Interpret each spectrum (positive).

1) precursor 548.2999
15-100%: 119.0860 [C9H11+]; 531.2737 [C33H39O6+ (loss of NH3)] | 0-15%: 133.0650 [C9H9O+]; 263.1283 [C15H19O4+]; 307.1171 [C16H19O6+]; 397.2004 [C24H29O5+ (loss of C9H13NO)]; 411.1803 [C24H27O6+ (loss of C9H15N)]; 548.2986 [C33H42NO6+ precursor]
Call: C33H42NO6+; most likely C33H38O6 as [M+NH4]+. No structure assigned. (p = 0.90). It comes off at 160 s.

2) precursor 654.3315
15-100%: 581.2422 [C29H43O8P2+ (loss of C4H11N)]; 637.3041 [C33H51O8P2+ (loss of NH3)] | 0-15%: 337.0248; 393.0876 [C15H23O8P2+]; 525.1810 [C25H35O8P2+ (loss of C8H19N)]; 654.3301 [C33H54NO8P2+ precursor]
Call: Tentatively CC(C)(C)c1ccc(OP2(=O)OCC3(CO2)COP(=O)(Oc2ccc(C(C)(C)C)cc2C(C)(C)C)OC3)c(C(C)(C)C)c1 (C33H50O8P2, [M+NH4]+). (p = 0.63). It comes off at 165 s.
Candidates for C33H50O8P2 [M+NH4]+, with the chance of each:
  CC(C)(C)c1ccc(OP2(=O)OCC3(CO2)COP(=O)(Oc2ccc(C(C)(C)C)cc2C(C)(C)C)OC3)c(C(C)(C)C)c1, p=63%
  other, p=37%

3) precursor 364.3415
15-100%: 89.0607; 151.0967 [C6H15O4+]; 347.3160 [C20H43O4+ (loss of NH3)]; 364.3426 [C20H46NO4+ precursor] | 0-15%: 133.0856
Call: [M+NH4]+ of C20H42O4; probably 2-[2-(2-tetradecoxyethoxy)ethoxy]ethanol, CCCCCCCCCCCCCCOCCOCCOCCO or a near isomer. Class: Organooxygen compounds. (p = 0.72). It comes off at 167 s.
Candidates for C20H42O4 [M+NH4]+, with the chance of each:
  2-[2-(2-tetradecoxyethoxy)ethoxy]ethanol, CCCCCCCCCCCCCCOCCOCCOCCO, p=72%
  other, p=28%

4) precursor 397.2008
15-100%: 119.0854 [C9H11+]; 263.1293 [C15H19O4+ (loss of C9H10O)]; 397.1996 [C24H29O5+ precursor] | 0-15%: 107.0879; 111.0432 [C6H7O2+]; 133.0665; 135.0812 [C9H11O+]; 149.0246 [C8H5O3+]; 150.0273; 250.0750; 256.9611; 262.1516; 337.2981; 379.3053; 380.2181
Call: Best ion formula, uncertain: C24H29O5+. (p = 0.58). It comes off at 167 s.
Candidates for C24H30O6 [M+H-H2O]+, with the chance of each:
  Dimethyldibenzylidene sorbitol, Cc1ccc(C2OC3COC(c4ccc(C)c(C)c4)OC3C(C(O)CO)O2)cc1C, p=18%
  Cc1cc(C)cc(C2OC3COC(c4cc(C)cc(C)c4)OC3C(C(O)CO)O2)c1, p=3%
  other, p=79%

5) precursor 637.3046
15-100%: 581.2437 [C29H43O8P2+ (loss of C4H8)]; 637.3053 [C33H51O8P2+ precursor] | 0-15%: 337.0248; 393.0884 [C15H23O8P2+]; 469.1191 [C21H27O8P2+ (loss of C12H24)]; 525.1819 [C25H35O8P2+ (loss of C8H16)]
Call: Best ion formula, uncertain: C33H51O8P2+. This ion alone may not settle the call. (p = 0.75). It comes off at 168 s.

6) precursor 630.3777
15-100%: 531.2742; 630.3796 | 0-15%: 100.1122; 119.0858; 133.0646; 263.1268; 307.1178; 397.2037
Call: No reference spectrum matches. Formula candidates: C39H52NO6+ (score 0.23, explains 79%); C32H57NO9P+ (score 0.19, explains 83%). By mass alone: 119.0858 C9H11+, 100.1122 C6H14N+. It comes off at 170 s.

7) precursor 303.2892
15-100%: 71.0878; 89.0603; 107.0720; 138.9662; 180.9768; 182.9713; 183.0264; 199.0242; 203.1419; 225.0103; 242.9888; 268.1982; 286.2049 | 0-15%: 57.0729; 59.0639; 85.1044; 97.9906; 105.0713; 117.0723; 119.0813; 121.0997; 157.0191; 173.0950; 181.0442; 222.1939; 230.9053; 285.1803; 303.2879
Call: Best ion formula, uncertain: C18H39O3+. Some main peaks are unassigned, so the spectrum may be mixed. It comes off at 172 s.

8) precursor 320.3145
15-100%: 89.0597; 107.0702 [C4H11O3+]; 303.2884 [C18H39O3+ (loss of NH3)]; 320.3143 [C18H42NO3+ precursor] | 0-15%: 98.9753
Call: Tentatively 2-(2-tetradecoxyethoxy)ethanol, CCCCCCCCCCCCCCOCCOCCO or a related isomer (C18H38O3, [M+NH4]+). (p = 0.61). It comes off at 172 s.
Candidates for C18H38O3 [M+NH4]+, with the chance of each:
  2-(2-tetradecoxyethoxy)ethanol, CCCCCCCCCCCCCCOCCOCCO, p=61%
  other, p=39%

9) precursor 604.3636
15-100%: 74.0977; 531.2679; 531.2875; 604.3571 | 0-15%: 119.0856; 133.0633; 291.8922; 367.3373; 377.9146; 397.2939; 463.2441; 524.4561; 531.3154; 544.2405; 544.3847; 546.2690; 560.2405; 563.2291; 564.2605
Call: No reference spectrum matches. No formula scored well. By mass alone: 119.0856 C9H11+, 74.0977 C4H12N+. It comes off at 174 s.

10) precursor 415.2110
15-100%: 119.0863 [C9H11+]; 415.2093 [C22H32NaO6+ precursor] | 0-15%: 88.1148; 91.0605; 98.9769; 102.1265; 117.0711 [C9H9+]; 135.0801 [C9H11O+]; 234.8872; 256.9624; 264.1418; 268.1330; 274.9729; 295.1165; 303.0852 [C14H16NaO6+ (loss of C8H16)]; 332.9547; 355.1175; 398.3532
Call: Best ion formula, uncertain: C22H32NaO6+. This scan alone may not settle the call. (p = 0.67). It comes off at 175 s.

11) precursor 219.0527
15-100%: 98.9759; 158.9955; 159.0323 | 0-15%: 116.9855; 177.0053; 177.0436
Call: Reads as metal adduct ion. (p = 0.60). It comes off at 178 s.

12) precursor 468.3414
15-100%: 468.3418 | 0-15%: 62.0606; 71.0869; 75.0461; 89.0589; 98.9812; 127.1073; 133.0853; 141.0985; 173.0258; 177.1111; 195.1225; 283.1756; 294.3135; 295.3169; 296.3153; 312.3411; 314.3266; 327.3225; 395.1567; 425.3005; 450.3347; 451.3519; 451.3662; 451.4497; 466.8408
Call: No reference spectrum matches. No formula scored well. Precursor loses C2H8NO4P to 327.3225. By mass alone: 89.0589 C4H9O2+, 62.0606 C2H8NO+. It comes off at 178 s.

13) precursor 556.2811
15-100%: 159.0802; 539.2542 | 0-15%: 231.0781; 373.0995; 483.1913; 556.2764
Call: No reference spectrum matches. No formula scored well. Precursor loses NH3 to 539.2542. It comes off at 178 s.

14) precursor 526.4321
15-100%: 327.2037 [C14H31O8+ (loss of C13H29N)]; 509.3943; 526.4308 [C27H60NO8+ precursor] | 0-15%: 88.1149; 89.0600; 104.1077; 133.0846; 177.1104; 184.0732 [C9H12O4+•]; 186.0744; 239.1498 [C10H23O6+]; 375.2593; 406.2474; 424.2413; 466.2611; 484.2440; 508.3591; 508.3992
Call: C27H60NO8+; most likely C27H56O8 as [M+NH4]+. No structure assigned. This scan alone may not settle the call. (p = 0.72). It comes off at 185 s.

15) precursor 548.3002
15-100%: 119.0858 [C9H11+]; 531.2742 [C33H39O6+ (loss of NH3)] | 0-15%: 133.0650 [C9H9O+]; 263.1284 [C15H19O4+]; 397.2009 [C24H29O5+ (loss of C9H13NO)]; 411.1810 [C24H27O6+ (loss of C9H15N)]; 548.3008 [C33H42NO6+ precursor]
Call: C33H42NO6+; most likely C33H38O6 as [M+NH4]+. No structure assigned. (p = 0.90). It comes off at 188 s.

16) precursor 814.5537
15-100%: 184.0734 [C5H15NO4P+]; 778.5385 [C44H77NO8P+ (loss of 2 H2O)]; 796.5488 [C44H79NO9P+ (loss of H2O)]; 814.5608 [C44H81NO10P+ precursor] | 0-15%: 469.3143 [C26H45O7+]; 470.3186
Call: Best ion formula, uncertain: C44H81NO10P+. Class: Glycerophospholipids. (p = 0.83). It comes off at 189 s.

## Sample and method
Organism or sample type: Rattus norvegicus
Study design: Plasma metabolomics of high and low capacity running rats fed ad libitum or calorie restricted (40%) for one year. Animals were sampled fed or fasted. The aim is to link caloric restriction effects to intrinsic oxidative capacity.
Time: 52 weeks of diet
Treatment: caloric restriction 40%
Genotype: high capacity runner
Material: plasma
Feeding state: Fast
Method: reversed phase LC-QTOF
Study: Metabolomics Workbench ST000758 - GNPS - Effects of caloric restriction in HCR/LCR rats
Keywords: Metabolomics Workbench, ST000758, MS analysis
